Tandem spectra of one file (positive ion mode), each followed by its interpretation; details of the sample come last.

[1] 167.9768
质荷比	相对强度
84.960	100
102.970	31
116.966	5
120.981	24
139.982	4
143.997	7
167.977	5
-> Likely inorganic or metal-containing ion. Observed at 0.2 min.

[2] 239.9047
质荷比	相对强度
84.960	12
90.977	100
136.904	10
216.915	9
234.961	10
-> Likely inorganic or metal-containing ion. Observed at 0.2 min.

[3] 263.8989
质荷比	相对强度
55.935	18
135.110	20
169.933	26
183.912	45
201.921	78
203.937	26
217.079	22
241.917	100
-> Likely inorganic or metal-containing ion. Observed at 0.3 min.

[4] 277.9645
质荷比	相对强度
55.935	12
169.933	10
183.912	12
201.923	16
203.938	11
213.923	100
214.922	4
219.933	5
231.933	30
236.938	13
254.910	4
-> Likely inorganic or metal-containing ion. Observed at 0.3 min.

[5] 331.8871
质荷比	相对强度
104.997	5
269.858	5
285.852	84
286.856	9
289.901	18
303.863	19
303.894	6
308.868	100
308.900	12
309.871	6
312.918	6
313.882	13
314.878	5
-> Likely inorganic or metal-containing ion. Observed at 0.3 min.

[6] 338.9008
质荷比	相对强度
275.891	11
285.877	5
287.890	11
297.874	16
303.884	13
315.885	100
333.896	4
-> Likely inorganic or metal-containing ion. Observed at 0.3 min.

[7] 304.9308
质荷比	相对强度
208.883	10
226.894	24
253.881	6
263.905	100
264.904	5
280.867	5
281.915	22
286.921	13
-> Likely inorganic or metal-containing ion. Observed at 0.3 min.

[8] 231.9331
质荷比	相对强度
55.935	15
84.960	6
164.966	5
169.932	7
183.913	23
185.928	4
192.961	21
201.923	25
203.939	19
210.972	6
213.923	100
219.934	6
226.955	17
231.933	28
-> Likely inorganic or metal-containing ion. Observed at 0.3 min.

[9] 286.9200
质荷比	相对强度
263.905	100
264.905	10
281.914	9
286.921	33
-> Likely inorganic or metal-containing ion. Observed at 0.3 min.

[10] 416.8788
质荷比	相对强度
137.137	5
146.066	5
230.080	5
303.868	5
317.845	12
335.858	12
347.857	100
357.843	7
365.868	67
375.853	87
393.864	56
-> Likely inorganic or metal-containing ion. Observed at 0.3 min.

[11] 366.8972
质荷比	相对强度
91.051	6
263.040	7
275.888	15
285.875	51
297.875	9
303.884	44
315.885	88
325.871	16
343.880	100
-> Likely inorganic or metal-containing ion. Observed at 0.3 min.

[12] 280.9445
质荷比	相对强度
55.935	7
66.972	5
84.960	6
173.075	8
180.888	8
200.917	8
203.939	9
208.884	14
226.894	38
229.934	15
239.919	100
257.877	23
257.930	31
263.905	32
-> Likely inorganic or metal-containing ion. Observed at 0.3 min.

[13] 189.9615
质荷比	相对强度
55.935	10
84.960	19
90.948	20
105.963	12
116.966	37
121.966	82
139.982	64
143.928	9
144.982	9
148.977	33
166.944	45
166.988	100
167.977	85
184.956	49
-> Likely inorganic or metal-containing ion. This scan alone may not settle the call. Observed at 0.5 min.

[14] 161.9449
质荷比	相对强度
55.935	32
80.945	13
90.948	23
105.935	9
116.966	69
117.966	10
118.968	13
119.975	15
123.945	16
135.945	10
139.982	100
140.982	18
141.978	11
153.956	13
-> Likely inorganic or metal-containing ion. Observed at 0.8 min.

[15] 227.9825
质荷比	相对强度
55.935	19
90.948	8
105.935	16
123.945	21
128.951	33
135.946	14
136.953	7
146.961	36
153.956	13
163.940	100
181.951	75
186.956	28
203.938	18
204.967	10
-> Likely inorganic or metal-containing ion. Observed at 1.4 min.

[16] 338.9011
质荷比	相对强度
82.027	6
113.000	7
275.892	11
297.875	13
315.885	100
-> Likely inorganic or metal-containing ion. Observed at 1.6 min.

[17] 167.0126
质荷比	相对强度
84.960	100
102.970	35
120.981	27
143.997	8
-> Likely inorganic or metal-containing ion. Observed at 1.6 min.

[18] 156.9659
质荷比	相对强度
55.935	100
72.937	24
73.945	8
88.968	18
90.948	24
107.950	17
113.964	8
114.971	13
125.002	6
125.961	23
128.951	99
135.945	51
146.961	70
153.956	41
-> Likely inorganic or metal-containing ion. Observed at 1.9 min.

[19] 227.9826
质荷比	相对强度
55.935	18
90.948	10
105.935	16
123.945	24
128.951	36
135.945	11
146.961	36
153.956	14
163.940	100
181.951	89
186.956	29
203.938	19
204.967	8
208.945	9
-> Likely inorganic or metal-containing ion. Observed at 1.9 min.

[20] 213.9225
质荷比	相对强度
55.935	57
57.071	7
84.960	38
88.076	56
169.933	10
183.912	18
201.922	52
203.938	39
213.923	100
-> Likely inorganic or metal-containing ion. Observed at 2.7 min.

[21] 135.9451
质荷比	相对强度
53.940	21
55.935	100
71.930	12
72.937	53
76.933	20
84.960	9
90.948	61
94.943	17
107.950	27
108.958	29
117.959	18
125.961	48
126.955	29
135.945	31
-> Likely inorganic or metal-containing ion. Observed at 2.7 min.

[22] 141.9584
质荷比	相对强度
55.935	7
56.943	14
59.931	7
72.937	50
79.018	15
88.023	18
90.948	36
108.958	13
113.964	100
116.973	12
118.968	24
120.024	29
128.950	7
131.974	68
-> Likely inorganic or metal-containing ion. Observed at 2.7 min.

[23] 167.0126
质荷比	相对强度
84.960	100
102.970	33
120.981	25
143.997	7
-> Likely inorganic or metal-containing ion. Observed at 3.1 min.

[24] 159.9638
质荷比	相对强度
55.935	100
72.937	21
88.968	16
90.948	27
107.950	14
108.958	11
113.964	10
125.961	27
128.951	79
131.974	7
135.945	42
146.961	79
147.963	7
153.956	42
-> Likely inorganic or metal-containing ion. Observed at 3.4 min.

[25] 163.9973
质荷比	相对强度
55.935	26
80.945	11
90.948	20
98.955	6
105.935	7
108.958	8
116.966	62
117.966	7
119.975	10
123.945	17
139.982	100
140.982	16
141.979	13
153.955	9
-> Likely inorganic or metal-containing ion. Observed at 3.4 min.

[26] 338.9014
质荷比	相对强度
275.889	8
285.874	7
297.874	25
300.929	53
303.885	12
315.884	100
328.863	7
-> Likely inorganic or metal-containing ion. Observed at 3.5 min.

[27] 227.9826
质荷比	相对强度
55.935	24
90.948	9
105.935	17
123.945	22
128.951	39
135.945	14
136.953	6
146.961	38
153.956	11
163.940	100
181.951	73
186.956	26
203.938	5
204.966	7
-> Likely inorganic or metal-containing ion. Observed at 3.5 min.

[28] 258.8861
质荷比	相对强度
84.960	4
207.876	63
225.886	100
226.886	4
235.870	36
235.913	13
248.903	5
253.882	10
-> Likely inorganic or metal-containing ion. Observed at 3.7 min.

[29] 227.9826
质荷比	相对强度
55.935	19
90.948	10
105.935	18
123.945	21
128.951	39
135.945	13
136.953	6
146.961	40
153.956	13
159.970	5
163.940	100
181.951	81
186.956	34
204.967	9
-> Likely inorganic or metal-containing ion. Observed at 4.0 min.

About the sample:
Acquired on: Q Exactive
Run type: blank
Method: Luna 1.6 um C18 PS
Study: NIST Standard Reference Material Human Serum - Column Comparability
Keywords: GNPS, NIST, Serum, Chromatography
